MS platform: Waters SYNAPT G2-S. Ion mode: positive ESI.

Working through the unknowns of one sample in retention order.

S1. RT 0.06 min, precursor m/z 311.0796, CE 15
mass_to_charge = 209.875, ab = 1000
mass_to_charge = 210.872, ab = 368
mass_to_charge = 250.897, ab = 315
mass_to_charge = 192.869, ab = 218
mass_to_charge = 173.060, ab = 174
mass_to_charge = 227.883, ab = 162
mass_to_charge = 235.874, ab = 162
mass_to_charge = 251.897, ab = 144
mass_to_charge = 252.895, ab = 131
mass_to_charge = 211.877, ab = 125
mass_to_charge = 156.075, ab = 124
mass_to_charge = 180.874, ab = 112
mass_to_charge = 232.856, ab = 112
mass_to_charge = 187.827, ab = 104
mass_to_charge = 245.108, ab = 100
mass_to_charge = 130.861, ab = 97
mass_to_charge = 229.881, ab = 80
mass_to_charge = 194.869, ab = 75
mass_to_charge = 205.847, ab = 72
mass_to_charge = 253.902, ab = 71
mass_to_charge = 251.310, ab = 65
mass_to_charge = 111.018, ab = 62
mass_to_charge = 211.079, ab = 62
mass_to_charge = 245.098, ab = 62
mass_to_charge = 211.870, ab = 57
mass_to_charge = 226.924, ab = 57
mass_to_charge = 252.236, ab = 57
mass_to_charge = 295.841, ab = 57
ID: Tentative composition C12H15N4O4S+. Much of the strong signal is not assigned to this ion.

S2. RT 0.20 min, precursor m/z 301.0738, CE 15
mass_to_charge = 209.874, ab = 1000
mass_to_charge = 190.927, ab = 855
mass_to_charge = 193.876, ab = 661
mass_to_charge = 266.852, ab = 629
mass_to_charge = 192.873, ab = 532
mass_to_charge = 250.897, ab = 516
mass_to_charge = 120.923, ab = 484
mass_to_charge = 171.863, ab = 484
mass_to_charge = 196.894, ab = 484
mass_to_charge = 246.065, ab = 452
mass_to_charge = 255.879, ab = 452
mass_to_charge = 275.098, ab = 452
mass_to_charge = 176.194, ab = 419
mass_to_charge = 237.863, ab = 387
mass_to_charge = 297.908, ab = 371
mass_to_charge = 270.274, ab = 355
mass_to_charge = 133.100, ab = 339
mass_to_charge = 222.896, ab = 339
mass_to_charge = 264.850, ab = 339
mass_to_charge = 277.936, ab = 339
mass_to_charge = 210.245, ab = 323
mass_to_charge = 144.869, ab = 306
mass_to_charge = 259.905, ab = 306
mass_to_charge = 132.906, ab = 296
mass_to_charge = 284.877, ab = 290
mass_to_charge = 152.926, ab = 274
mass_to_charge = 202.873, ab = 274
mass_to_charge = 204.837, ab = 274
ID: Ion formula C18H15NaOP+; adduct and structure open. This ion alone may not settle the call. Much of the strong signal is not assigned to this ion.

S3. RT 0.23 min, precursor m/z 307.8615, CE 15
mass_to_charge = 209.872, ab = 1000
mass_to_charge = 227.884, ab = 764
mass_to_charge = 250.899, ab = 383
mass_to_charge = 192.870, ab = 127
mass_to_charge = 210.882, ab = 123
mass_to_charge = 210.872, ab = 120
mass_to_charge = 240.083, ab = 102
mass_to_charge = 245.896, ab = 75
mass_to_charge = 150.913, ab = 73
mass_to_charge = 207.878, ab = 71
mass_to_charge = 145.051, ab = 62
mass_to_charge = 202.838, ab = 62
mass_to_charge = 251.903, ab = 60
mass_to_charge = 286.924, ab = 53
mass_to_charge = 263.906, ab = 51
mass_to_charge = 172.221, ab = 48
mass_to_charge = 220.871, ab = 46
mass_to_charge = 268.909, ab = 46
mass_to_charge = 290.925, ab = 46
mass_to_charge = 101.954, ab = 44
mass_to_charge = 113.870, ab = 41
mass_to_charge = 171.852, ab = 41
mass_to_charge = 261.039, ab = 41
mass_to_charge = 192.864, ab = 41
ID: Reads as inorganic or metal-containing ion.
